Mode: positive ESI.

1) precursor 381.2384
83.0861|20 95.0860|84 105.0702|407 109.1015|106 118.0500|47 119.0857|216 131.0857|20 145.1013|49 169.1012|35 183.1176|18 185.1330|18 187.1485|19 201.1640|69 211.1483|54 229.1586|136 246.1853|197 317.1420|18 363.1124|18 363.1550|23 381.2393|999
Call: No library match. Formula candidates: C20H33N2O5+ (79% of fragment height). The first would be C20H32N2O5 as [M+H]+. If C20H33N2O5+: assigned ions: 246.1853 C16H24NO+, 229.1586 C16H21O+, 201.1640 C15H21+, 187.1485 C14H19+, 185.1330 C14H17+, 183.1176 C14H15+, 169.1012 C13H13+, 145.1013 C11H13+, 131.0857 C10H11+, 119.0857 C9H11+, 118.0500 C4H8NO3+, 109.1015 C8H13+, 105.0702 C8H9+, 95.0860 C7H11+, 83.0861 C6H11+. Retention time: 230 s.

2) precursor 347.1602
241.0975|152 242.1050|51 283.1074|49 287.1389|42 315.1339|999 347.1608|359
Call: Tentatively COc1cc(-c2nc3c(n2O)C(=O)CC(C)(C)C3)cc(OC)c1OC or a related isomer (C18H22N2O5, [M+H]+). Confidence 0.52. Retention time: 231 s.
Peak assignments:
- 241.0975 C14H13N2O2+ (C4H10O3 lost)
- 287.1389 C16H19N2O3+ (C2H4O2 lost)
- 315.1339 C17H19N2O4+ (CH4O lost)
- 347.1608 C18H23N2O5+ precursor

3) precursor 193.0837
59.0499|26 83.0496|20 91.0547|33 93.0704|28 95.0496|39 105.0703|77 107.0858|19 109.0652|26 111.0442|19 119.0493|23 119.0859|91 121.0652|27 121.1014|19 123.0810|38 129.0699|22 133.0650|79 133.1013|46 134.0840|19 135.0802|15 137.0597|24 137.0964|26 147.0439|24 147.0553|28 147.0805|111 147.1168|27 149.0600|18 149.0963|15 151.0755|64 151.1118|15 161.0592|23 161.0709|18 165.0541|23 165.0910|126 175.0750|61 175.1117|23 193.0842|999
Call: Ion C9H14NaO3+, likely [M+Na]+ of C9H14O3; structure open. Confidence 0.77. Retention time: 232 s.
Peak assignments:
- 59.0499 C3H7O+ (C6H7NaO2 lost)
- 83.0496 C5H7O+ (C4H7NaO2 lost)
- 91.0547 C7H7+ (C2H7NaO3 lost)
- 93.0704 C7H9+ (C2H5NaO3 lost)
- 95.0496 C6H7O+ (C3H7NaO2 lost)
- 105.0703 C8H9+ (CH5NaO3 lost)
- 107.0858 C8H11+ (CH3NaO3 lost)
- 109.0652 C7H9O+ (C2H5NaO2 lost)
- 111.0442 C6H7O2+ (C3H7NaO lost)
- 119.0493 C8H7O+ (CH7NaO2 lost)
- 119.0859 C9H11+ (H3NaO3 lost)
- 121.0652 C8H9O+ (CH5NaO2 lost)
- 123.0810 C8H11O+ (CH3NaO2 lost)
- 133.0650 C9H9O+ (H5NaO2 lost)
- 135.0802 C9H11O+ (H3NaO2 lost)
- 137.0597 C8H9O2+ (CH5NaO lost)
- 151.0755 C9H11O2+ (H3NaO lost)
- 193.0842 C9H14NaO3+ precursor

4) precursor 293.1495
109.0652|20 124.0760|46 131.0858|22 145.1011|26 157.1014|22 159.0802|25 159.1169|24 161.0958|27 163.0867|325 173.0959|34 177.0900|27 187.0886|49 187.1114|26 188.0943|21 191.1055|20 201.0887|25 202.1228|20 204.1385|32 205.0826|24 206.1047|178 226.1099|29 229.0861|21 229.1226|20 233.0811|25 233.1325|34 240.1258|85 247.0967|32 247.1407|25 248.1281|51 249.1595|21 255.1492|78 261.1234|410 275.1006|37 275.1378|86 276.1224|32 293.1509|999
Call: Ion C15H21N2O4+, likely [M+H]+ of C15H20N2O4; structure open. Confidence 0.76. Retention time: 232 s.
Peak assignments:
- 109.0652 C7H9O+ (C8H12N2O3 lost)
- 124.0760 C7H10NO+ (C8H11NO3 lost)
- 131.0858 C10H11+ (C5H10N2O4 lost)
- 145.1011 C11H13+ (C4H8N2O4 lost)
- 157.1014 C12H13+ (C3H8N2O4 lost)
- 159.0802 C11H11O+ (C4H10N2O3 lost)
- 159.1169 C12H15+ (C3H6N2O4 lost)
- 161.0958 C11H13O+ (C4H8N2O3 lost)
- 163.0867 C9H11N2O+ (C6H10O3 lost)
- 173.0959 C12H13O+ (C3H8N2O3 lost)
- 187.1114 C13H15O+ (C2H6N2O3 lost)
- 202.1228 C13H16NO+ (C2H5NO3 lost)
- 204.1385 C13H18NO+ (C2H3NO3 lost)
- 206.1047 C11H14N2O2+•
- 229.0861 C14H13O3+ (CH8N2O lost)
- 233.0811 C13H13O4+ (C2H8N2 lost)
- 240.1258 C15H16N2O+•
- 247.0967 C14H15O4+ (CH6N2 lost)
- 248.1281 C14H18NO3+ (CH3NO lost)
- 249.1595 C14H21N2O2+ (CO2 lost)
- 261.1234 C14H17N2O3+ (CH4O lost)
- 293.1509 C15H21N2O4+ precursor

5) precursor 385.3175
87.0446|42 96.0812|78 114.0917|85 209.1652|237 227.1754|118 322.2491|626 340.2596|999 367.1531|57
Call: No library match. Formula candidates: C20H41N4O3+ (81% of fragment height). Precursor loses C2H7N to 340.2596. Small ions: 114.0917 C6H12NO+, 96.0812 C6H10N+. Retention time: 233 s.

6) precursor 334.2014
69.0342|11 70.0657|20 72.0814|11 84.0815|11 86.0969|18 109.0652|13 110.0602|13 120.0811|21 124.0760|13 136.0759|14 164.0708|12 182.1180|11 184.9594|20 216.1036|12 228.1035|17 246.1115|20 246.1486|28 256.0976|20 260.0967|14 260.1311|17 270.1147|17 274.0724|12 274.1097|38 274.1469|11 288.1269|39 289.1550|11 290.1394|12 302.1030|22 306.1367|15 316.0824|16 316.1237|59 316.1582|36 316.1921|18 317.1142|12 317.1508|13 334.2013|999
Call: Ion formula probably C19H28NO4+. Retention time: 234 s.

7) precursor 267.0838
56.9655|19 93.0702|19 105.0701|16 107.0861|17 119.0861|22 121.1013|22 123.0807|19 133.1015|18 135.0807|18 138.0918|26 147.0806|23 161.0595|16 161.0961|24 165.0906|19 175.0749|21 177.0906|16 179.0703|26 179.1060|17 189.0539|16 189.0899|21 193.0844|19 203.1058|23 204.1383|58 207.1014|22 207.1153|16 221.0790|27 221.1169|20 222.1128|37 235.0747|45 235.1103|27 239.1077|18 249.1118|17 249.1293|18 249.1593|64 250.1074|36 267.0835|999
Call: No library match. Formula: undetermined. Precursor loses CH2O2 to 221.0790, C2H2O3 to 193.0844. Small ions: 135.0807 C9H11O+, 123.0807 C8H11O+, 107.0861 C8H11+, 105.0701 C8H9+, 93.0702 C7H9+. Retention time: 234 s.

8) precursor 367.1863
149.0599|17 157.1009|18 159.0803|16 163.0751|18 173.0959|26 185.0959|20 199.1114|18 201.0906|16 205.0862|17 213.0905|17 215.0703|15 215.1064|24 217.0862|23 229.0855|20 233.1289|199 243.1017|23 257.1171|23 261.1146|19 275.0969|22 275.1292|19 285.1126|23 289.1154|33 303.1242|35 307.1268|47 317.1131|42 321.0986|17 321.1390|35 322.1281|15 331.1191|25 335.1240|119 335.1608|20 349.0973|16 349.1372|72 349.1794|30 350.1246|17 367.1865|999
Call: Ion formula probably C18H27N2O6+. The call may need more than this one scan. Retention time: 235 s.

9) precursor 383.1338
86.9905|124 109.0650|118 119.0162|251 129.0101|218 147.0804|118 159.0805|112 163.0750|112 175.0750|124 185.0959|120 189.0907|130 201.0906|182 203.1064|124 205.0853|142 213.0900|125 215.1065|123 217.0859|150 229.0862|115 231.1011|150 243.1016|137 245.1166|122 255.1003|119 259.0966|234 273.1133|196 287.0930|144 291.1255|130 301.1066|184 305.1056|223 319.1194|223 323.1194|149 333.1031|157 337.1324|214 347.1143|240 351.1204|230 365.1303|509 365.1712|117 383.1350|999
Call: Ion C18H23O9+, likely [M+H]+ of C18H22O9; structure open. Retention time: 235 s.

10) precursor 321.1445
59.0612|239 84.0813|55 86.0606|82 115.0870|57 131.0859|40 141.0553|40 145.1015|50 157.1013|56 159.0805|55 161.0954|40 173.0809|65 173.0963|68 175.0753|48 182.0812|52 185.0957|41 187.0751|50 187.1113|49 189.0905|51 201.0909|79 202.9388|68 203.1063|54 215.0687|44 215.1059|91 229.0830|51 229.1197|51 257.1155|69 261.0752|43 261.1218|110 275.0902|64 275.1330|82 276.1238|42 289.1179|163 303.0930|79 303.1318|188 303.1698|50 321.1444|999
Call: Ion C16H21N2O5+, likely [M+H]+ of C16H20N2O5; structure open. Confidence 0.80. Retention time: 235 s.
Peak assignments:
- 59.0612 C2H7N2+
- 84.0813 C5H10N+
- 86.0606 C4H8NO+
- 115.0870 C5H11N2O+
- 131.0859 C10H11+ (C6H10N2O5 lost)
- 141.0553 C7H9O3+ (C9H12N2O2 lost)
- 145.1015 C11H13+ (C5H8N2O5 lost)
- 157.1013 C12H13+ (C4H8N2O5 lost)
- 159.0805 C11H11O+ (C5H10N2O4 lost)
- 173.0809 C8H13O4+ (C8H8N2O lost)
- 173.0963 C12H13O+ (C4H8N2O4 lost)
- 175.0753 C11H11O2+ (C5H10N2O3 lost)
- 182.0812 C9H12NO3+ (C7H9NO2 lost)
- 185.0957 C13H13O+ (C3H8N2O4 lost)
- 187.0751 C12H11O2+ (C4H10N2O3 lost)
- 187.1113 C13H15O+ (C3H6N2O4 lost)
- 201.0909 C13H13O2+ (C3H8N2O3 lost)
- 203.1063 C13H15O2+ (C3H6N2O3 lost)
- 229.0830 C9H13N2O5+ (C7H8 lost)
- 229.1197 C10H17N2O4+ (C6H4O lost)
- 276.1238 C15H18NO4+ (CH3NO lost)
- 321.1444 C16H21N2O5+ precursor
Possible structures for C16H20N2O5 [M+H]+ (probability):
- CC1CCC2C(OC(=O)C23CCN=N3)C(C)(O)C12C=CC(=O)O2, p=0.14
- CC1CCC2C(OC(=O)C23CCN=N3)C2(C)OC(=O)C=CC12O, p=0.12
- not listed, p=0.74

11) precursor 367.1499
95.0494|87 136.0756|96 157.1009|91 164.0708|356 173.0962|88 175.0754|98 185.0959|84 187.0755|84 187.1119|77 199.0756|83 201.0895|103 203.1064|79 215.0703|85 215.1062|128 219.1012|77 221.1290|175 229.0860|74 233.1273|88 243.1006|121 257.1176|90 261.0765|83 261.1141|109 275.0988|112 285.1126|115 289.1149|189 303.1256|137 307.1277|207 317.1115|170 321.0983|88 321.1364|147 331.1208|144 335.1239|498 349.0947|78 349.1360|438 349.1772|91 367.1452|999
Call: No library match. Formula: undetermined. Precursor loses CH4O to 335.1239, C8H13NO5 to 164.0708. Small ions: 173.0962 C12H13O+, 95.0494 C6H7O+. Retention time: 236 s.

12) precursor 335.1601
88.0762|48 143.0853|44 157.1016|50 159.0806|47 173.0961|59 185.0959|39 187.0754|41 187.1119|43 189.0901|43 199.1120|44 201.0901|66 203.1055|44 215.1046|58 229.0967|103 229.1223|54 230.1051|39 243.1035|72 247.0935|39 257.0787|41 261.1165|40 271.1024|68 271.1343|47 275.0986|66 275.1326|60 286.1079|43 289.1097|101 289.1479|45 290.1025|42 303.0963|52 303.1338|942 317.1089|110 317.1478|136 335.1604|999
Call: Ion formula C17H23N2O5+; adduct and structure open. This ion alone may not settle the call. Retention time: 237 s.

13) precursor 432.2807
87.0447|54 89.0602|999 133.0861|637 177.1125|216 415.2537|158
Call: [M+NH4]+ of C18H38O10, probably Nonaethylene glycol, OCCOCCOCCOCCOCCOCCOCCOCCOCCO. Confidence 0.86. Retention time: 237 s.
Peak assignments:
- 87.0447 C4H7O2+
- 89.0602 C4H9O2+ (piece *CCOCCO)
- 133.0861 C6H13O3+ (piece *CCOCCOCCO)
- 177.1125 C8H17O4+ (piece *CCOCCOCCOCCO)
Possible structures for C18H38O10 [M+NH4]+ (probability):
- Nonaethylene glycol, OCCOCCOCCOCCOCCOCCOCCOCCOCCO, p=0.86
- not listed, p=0.14

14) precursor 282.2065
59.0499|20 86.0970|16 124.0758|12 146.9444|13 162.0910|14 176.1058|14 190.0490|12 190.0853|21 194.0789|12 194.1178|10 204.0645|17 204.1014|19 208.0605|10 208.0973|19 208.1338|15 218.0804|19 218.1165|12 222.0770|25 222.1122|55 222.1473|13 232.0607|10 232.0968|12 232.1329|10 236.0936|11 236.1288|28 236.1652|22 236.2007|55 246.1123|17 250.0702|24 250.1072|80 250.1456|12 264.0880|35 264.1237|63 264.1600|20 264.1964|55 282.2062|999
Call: Ion formula probably C16H28NO3+. This ion alone may not settle the call. Retention time: 238 s.

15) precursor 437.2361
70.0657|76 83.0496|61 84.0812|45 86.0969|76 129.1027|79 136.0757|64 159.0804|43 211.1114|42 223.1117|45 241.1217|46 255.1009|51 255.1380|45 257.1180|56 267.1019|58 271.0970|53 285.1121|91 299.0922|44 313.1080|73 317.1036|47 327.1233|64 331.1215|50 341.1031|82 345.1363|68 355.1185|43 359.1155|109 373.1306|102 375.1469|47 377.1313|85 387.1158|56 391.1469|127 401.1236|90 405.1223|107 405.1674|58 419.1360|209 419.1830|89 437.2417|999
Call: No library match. Formula: undetermined. Small ions: 136.0757 C8H10NO+, 129.1027 C6H13N2O+, 86.0969 C5H12N+, 84.0812 C5H10N+, 83.0496 C5H7O+, 70.0657 C4H8N+. Commonly read as 136.0757 (tyrosine immonium), 86.0969 (leucine or isoleucine immonium), 84.0812 (lysine or pipecolate immonium), though other structures fit. Retention time: 238 s.

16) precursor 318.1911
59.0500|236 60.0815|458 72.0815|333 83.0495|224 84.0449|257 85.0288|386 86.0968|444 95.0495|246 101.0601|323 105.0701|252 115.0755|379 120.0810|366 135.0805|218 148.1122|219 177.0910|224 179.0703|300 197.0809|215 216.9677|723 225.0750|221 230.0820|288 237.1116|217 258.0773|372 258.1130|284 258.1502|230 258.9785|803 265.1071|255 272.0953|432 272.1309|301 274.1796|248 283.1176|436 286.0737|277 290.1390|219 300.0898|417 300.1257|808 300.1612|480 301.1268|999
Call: Ion formula probably C15H28NO6+. The call may need more than this one scan. Retention time: 238 s.

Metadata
Source given for the study: dissolved organic matter
Acquired on: Q Exactive Plus
Preparation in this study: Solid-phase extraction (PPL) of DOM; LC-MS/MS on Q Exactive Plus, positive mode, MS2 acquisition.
Material: dissolved organic matter, PPL extract
Title: NIOZ data for DOM interlaboratory study
Tags: NIOZ DOM interlaboratory study data
Accession: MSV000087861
